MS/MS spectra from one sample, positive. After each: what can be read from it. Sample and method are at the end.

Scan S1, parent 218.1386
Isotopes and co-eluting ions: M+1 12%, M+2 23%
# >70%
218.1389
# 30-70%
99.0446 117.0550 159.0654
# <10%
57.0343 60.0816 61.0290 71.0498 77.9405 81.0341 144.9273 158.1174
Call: Losses from the precursor: C3H9N to 159.0654, C2H4O2 to 158.1174. Peaks explained: 159.0654 C7H11O4+, 99.0446 C5H7O2+. Likely formula C10H20NO4 ([M]+, ion C10H20NO4+). Elutes at 8.5 min. CE 35.

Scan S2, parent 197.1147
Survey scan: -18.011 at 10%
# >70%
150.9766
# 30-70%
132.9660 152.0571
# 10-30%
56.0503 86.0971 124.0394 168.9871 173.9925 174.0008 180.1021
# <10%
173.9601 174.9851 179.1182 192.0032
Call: Losses from the precursor: C2H7N to 152.0571. By mass alone: 124.0394 C6H6NO2+. No formula scored well. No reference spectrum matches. Elutes at 8.6 min. CE 35.

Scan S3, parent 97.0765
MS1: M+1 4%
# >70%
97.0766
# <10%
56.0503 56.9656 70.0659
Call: Losses from the precursor: HCN to 70.0659. Best ion formula, uncertain: C5H9N2+. Elutes at 8.5 min. CE 35.

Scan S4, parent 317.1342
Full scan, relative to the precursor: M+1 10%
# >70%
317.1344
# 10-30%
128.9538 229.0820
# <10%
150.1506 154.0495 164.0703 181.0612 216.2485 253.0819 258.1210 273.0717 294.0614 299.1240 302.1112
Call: Likely formula C13H20N2O7 ([M+H]+, ion C13H21N2O7+). Likely class: Carboxylic acids and derivatives. This scan alone may not settle the call. Elutes at 8.7 min. CE 35.
Structure candidates for C13H20N2O7 [M+H]+, most likely first: COC1=C(NCC(=O)O)CC(O)(CO)CC1=NC=C(O)CO (in silico), p=0.11 | COC1=C(NC(C)C(=O)O)CC(O)(CO)CC1=NCC(=O)O (in silico), p=0.03 | COC1=C(NC(CO)C(=O)O)CC(CO)CC1=NCC(=O)O, p=0.03 | something else, p=0.83

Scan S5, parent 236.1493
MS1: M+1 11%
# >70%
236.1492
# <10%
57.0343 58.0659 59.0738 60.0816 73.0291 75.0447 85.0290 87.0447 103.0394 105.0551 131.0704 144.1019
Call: Peaks explained: 87.0447 C4H7O2+, 60.0816 C3H10N+, 58.0659 C3H8N+, 57.0343 C3H5O+. Likely C[N+](C)(C)C(CCOCC(O)CO)C(=O)[O-] (C10H21NO5, [M+H]+). Likely class: Carboxylic acids and derivatives. Elutes at 8.7 min. CE 35.
Structure candidates for C10H21NO5 [M+H]+, most likely first: C[N+](C)(C)C(CCOCC(O)CO)C(=O)[O-], p=0.76 | something else, p=0.24

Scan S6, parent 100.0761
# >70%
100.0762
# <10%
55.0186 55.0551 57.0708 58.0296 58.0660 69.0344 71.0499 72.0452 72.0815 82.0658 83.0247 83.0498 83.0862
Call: Losses from the precursor: H2O to 82.0658, CO to 72.0815, C2H4 to 72.0452, CH5N to 69.0344. Likely formula C5H9NO ([M+H]+, ion C5H10NO+). Elutes at 8.5 min. CE 35.
Structure candidates for C5H9NO [M+H]+, most likely first: Butyl isocyanate, CCCCN=C=O, p=0.16 | 4-ethylazetidin-2-one, CCC1CC(=O)N1, p=0.07 | something else, p=0.77

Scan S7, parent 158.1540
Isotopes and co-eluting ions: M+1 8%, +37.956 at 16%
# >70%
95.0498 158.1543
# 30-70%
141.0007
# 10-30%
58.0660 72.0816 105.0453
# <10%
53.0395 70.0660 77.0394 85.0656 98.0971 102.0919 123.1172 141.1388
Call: Best ion formula, uncertain: C9H20NO+. This spectrum alone may not be enough to confirm it. Some main peaks are unassigned, so the spectrum may be mixed. Elutes at 8.4 min. CE 35.

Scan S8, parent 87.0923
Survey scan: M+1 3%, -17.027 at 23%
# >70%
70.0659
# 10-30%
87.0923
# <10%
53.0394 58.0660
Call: Losses from the precursor: NH3 to 70.0659. Likely formula C4H10N2 ([M+H]+, ion C4H11N2+). Elutes at 8.7 min. CE 35.
Structure candidates for C4H10N2 [M+H]+, most likely first: 2-methylprop-1-ene-1,1-diamine, CC(C)=C(N)N, p=0.11 | 1-imino-2-methylpropan-2-amine, CC(C)(N)C=N, p=0.04 | but-3-ene-1,1-diamine, C=CCC(N)N, p=0.04 | 2-(methylideneamino)propan-2-amine, C=NC(C)(C)N, p=0.04 | pyrrolidin-3-amine, NC1CCNC1, p=0.03 | something else, p=0.74

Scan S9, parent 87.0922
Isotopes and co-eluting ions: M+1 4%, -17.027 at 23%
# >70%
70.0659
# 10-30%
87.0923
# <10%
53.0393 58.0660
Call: Losses from the precursor: NH3 to 70.0659. Likely formula C4H10N2 ([M+H]+, ion C4H11N2+). Elutes at 8.5 min. CE 35.
Structure candidates for C4H10N2 [M+H]+, most likely first: 2-methylprop-1-ene-1,1-diamine, CC(C)=C(N)N, p=0.11 | 1-imino-2-methylpropan-2-amine, CC(C)(N)C=N, p=0.04 | but-3-ene-1,1-diamine, C=CCC(N)N, p=0.04 | 2-(methylideneamino)propan-2-amine, C=NC(C)(C)N, p=0.04 | pyrrolidin-3-amine, NC1CCNC1, p=0.03 | something else, p=0.74

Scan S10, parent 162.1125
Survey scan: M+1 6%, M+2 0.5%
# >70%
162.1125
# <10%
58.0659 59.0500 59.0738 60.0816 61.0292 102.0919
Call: Losses from the precursor: C2H4O2 to 102.0919. [M]+ of C7H16NO3; best candidate, uncertain: (2-hydroxy-3-methoxy-3-oxopropyl)-trimethylazanium, COC(=O)C(O)C[N+](C)(C)C. Likely class: Organonitrogen compounds. Elutes at 8.7 min. CE 35.
Structure candidates, most likely first: (2-hydroxy-3-methoxy-3-oxopropyl)-trimethylazanium, COC(=O)C(O)C[N+](C)(C)C as [M]+, p=0.52 | (2-carboxy-2-methoxyethyl)-trimethylazanium, COC(C[N+](C)(C)C)C(=O)[O-] as [M]+, p=0.19 | Carnitine, C[N+](C)(C)CC(O)CC(=O)O as [M]+, p=0.05 | something else, p=0.24

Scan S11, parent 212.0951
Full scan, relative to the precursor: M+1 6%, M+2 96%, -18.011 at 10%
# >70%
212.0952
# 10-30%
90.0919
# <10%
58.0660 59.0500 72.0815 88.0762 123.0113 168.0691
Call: Ion formula C7H18NO4S+; adduct and structure open. Likely class: Organic sulfonic acids and derivatives. Elutes at 8.6 min. CE 35.
Structure candidates for C7H17NO4S [M+H]+, most likely first: C[N+](C)(CCO)CCCS(=O)(=O)[O-], p=0.30 | something else, p=0.70

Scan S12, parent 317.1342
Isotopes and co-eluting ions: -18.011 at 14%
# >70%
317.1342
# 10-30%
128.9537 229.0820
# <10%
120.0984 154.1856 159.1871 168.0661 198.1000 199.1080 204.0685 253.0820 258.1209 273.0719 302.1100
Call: Best ion formula, uncertain: C13H21N2O7+. This scan alone may not settle the call. Elutes at 8.4 min. CE 35.

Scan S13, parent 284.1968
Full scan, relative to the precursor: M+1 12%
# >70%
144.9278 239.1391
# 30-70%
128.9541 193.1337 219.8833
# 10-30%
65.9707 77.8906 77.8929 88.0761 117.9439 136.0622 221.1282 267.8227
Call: Losses from the precursor: C2H7N to 239.1391, C3H9NO2 to 193.1337. Best ion formula, uncertain: C14H26N3O3+. This scan alone may not settle the call. Elutes at 8.6 min. CE 35.

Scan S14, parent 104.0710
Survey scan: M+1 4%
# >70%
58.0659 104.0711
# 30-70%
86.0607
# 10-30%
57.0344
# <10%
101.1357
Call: Losses from the precursor: H2O to 86.0607, CH2O2 to 58.0659. Fragment formulas: 86.0607 C4H8NO+, 58.0659 C3H8N+, 57.0344 C3H5O+. [M+H]+ of C4H9NO2; a weak lead is 3-aminoisobutanoic acid, CC(CN)C(=O)O or something close to it. Elutes at 8.7 min. CE 35.
Structure candidates for C4H9NO2 [M+H]+, most likely first: 3-aminoisobutanoic acid, CC(CN)C(=O)O, p=0.35 | something else, p=0.65

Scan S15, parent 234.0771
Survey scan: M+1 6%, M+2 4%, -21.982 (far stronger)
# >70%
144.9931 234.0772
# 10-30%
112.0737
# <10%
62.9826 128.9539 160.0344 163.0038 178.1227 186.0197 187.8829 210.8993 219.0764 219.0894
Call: Main product ions: 144.9931 C3H6NaO3S+, 112.0737 C4H11NNaO+. [M+Na]+ of C7H17NO4S; best candidate, uncertain: C[N+](C)(CCO)CCCS(=O)(=O)[O-]. Likely class: Organic sulfonic acids and derivatives. Elutes at 8.5 min. CE 35.
Structure candidates for C7H17NO4S [M+Na]+, most likely first: C[N+](C)(CCO)CCCS(=O)(=O)[O-], p=0.54 | something else, p=0.46

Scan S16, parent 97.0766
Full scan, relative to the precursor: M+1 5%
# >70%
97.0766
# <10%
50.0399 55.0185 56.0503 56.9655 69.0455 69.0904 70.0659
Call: Losses from the precursor: HCN to 70.0659, C2H4 to 69.0455. No formula scored well. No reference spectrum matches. Elutes at 8.4 min. CE 35.

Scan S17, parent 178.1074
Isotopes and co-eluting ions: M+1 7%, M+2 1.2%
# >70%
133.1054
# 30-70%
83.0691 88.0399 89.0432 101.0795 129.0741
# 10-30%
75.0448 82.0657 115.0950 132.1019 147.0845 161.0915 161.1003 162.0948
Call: Losses from the precursor: CH2O2 to 132.1019. Main product ions: 132.1019 C6H14NO2+, 88.0399 C3H6NO2+, 82.0657 C5H8N+, 75.0448 C3H7O2+. Likely formula C7H15NO4 ([M+H]+, ion C7H16NO4+). Some main peaks are unassigned, so the spectrum may be mixed. Elutes at 8.6 min. CE 35.

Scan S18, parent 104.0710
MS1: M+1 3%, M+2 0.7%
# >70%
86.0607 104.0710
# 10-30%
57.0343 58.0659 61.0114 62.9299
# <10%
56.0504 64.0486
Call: Losses from the precursor: H2O to 86.0607, CH2O2 to 58.0659. [M+H]+ of C4H9NO2; best candidate, uncertain: 3-aminoisobutanoic acid, CC(CN)C(=O)O. Elutes at 8.3 min. CE 35.
Structure candidates for C4H9NO2 [M+H]+, most likely first: 3-aminoisobutanoic acid, CC(CN)C(=O)O, p=0.59 | something else, p=0.41

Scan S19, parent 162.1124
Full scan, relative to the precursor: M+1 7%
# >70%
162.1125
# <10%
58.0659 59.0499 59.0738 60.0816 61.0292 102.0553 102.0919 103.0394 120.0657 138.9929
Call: Losses from the precursor: C2H4O2 to 102.0919. [M]+ of C7H16NO3; best candidate, uncertain: (2-hydroxy-3-methoxy-3-oxopropyl)-trimethylazanium, COC(=O)C(O)C[N+](C)(C)C. Elutes at 8.5 min. CE 35.
Structure candidates, most likely first: (2-hydroxy-3-methoxy-3-oxopropyl)-trimethylazanium, COC(=O)C(O)C[N+](C)(C)C as [M]+, p=0.51 | (2-carboxy-2-methoxyethyl)-trimethylazanium, COC(C[N+](C)(C)C)C(=O)[O-] as [M]+, p=0.19 | Carnitine, C[N+](C)(C)CC(O)CC(=O)O as [M]+, p=0.05 | something else, p=0.25

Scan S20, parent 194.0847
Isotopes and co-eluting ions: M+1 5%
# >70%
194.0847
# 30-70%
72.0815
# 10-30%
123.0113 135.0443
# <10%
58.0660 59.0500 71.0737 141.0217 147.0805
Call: Best ion formula, uncertain: C7H16NO3S+. Elutes at 8.5 min. CE 35.

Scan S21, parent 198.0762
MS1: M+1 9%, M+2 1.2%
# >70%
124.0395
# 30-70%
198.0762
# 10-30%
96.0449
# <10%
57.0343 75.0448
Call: Likely formula C9H11NO4 ([M+H]+, ion C9H12NO4+). Elutes at 8.4 min. CE 35.
Structure candidates for C9H11NO4 [M+H]+, most likely first: 2,3-dihydroxypropyl pyridine-2-carboxylate, O=C(OCC(O)CO)c1ccccn1, p=0.40 | something else, p=0.60

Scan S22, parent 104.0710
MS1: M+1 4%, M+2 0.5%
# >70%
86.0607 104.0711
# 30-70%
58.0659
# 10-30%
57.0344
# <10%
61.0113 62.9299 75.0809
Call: Losses from the precursor: H2O to 86.0607, CH2O2 to 58.0659. Likely 3-aminoisobutanoic acid, CC(CN)C(=O)O (C4H9NO2, [M+H]+). Elutes at 8.5 min. CE 35.
Structure candidates for C4H9NO2 [M+H]+, most likely first: 3-aminoisobutanoic acid, CC(CN)C(=O)O, p=0.80 | something else, p=0.20

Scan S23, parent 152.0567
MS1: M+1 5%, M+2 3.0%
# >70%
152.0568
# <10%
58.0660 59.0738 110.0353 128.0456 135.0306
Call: Losses from the precursor: NH3 to 135.0306. By mass alone: 135.0306 C5H3N4O+, 110.0353 C4H4N3O+. No formula scored well. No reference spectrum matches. Elutes at 8.6 min. CE 35.

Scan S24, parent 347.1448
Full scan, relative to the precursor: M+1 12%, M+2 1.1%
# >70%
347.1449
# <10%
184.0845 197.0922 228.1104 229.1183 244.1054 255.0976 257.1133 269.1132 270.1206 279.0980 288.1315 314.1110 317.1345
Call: Losses from the precursor: CH2O to 317.1345. Likely formula C14H22N2O8 ([M+H]+, ion C14H23N2O8+). Likely class: Carboxylic acids and derivatives. Elutes at 8.7 min. CE 35.
Structure candidates for C14H22N2O8 [M+H]+, most likely first: Porphyra-334, COC1=C(NC(C(=O)O)C(C)O)CC(O)(CO)CC1=NCC(=O)O, p=0.12 | something else, p=0.88

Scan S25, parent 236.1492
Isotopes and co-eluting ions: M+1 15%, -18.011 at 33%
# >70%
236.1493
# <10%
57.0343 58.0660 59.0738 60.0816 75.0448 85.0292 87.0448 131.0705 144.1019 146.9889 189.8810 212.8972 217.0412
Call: Fragment formulas: 60.0816 C3H10N+, 58.0660 C3H8N+. Likely C[N+](C)(C)C(CCOCC(O)CO)C(=O)[O-] (C10H21NO5, [M+H]+). Likely class: Carboxylic acids and derivatives. Elutes at 8.5 min. CE 35.
Structure candidates for C10H21NO5 [M+H]+, most likely first: C[N+](C)(C)C(CCOCC(O)CO)C(=O)[O-], p=0.75 | something else, p=0.25

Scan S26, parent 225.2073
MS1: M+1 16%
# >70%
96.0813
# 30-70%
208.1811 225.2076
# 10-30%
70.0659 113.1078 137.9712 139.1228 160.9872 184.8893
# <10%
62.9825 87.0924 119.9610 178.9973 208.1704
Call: Losses from the precursor: NH3 to 208.1811. Likely formula C12H24N4 ([M+H]+, ion C12H25N4+). Elutes at 8.6 min. CE 35.
Structure candidates for C12H24N4 [M+H]+, most likely first: CC1CC2NC(C)NC3NC(C)CC(N1)C23, p=0.14 | 5,12-dimethyl-1,4,8,11-tetrazacyclotetradeca-4,11-diene, CC1=NCCNCCC(C)=NCCNCC1, p=0.10 | CC1CC2NC(C)CC3NC(C)CC(N1)N32, p=0.04 | something else, p=0.72

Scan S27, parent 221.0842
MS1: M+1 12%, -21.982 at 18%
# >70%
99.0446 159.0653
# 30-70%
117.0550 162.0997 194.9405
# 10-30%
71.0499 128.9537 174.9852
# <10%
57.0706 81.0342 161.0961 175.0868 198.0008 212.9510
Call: Fragment formulas: 159.0653 C7H11O4+, 117.0550 C5H9O3+, 99.0446 C5H7O2+. Likely formula C9H17O4S ([M]+, ion C9H17O4S+). Elutes at 8.6 min. CE 35.
Structure candidates for C9H17O4S [M]+, most likely first: CC(=O)OC(CC[S+](C)C)CC(=O)O (in silico), p=0.09 | CC(=O)OCC(C[S+](C)C)OC(C)=O (in silico), p=0.05 | COC(=O)CC(C[S+](C)C)OC(C)=O (in silico), p=0.04 | something else, p=0.82

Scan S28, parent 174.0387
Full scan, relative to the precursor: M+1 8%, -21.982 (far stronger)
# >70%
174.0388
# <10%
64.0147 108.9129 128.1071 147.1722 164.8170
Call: Ion formula C5H5N5NaO+; adduct and structure open. This ion alone may not settle the call. Elutes at 8.7 min. CE 35.

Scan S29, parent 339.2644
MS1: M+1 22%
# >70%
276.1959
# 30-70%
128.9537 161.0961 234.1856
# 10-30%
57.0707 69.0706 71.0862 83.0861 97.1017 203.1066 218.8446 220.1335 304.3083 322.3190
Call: By mass alone: 161.0961 C11H13O+, 83.0861 C6H11+, 69.0706 C5H9+. No formula scored well. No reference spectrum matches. Elutes at 8.6 min. CE 35.

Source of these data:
Instrument: Q Exactive
Study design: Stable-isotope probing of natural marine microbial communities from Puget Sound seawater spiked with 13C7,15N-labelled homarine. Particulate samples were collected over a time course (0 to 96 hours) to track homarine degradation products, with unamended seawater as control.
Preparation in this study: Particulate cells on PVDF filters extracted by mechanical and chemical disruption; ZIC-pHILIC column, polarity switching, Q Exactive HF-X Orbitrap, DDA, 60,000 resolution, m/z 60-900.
This injection: dose: 90 nM; latitude and longitude as deposited: 48.15 N, 123.01 W; method: HILIC positive mode DDA; setting: Puget Sound seawater, 8 m depth, summer; treatment: 13C7,15N-labelled homarine; material: marine particulate matter on filter; time: 12 hours
Data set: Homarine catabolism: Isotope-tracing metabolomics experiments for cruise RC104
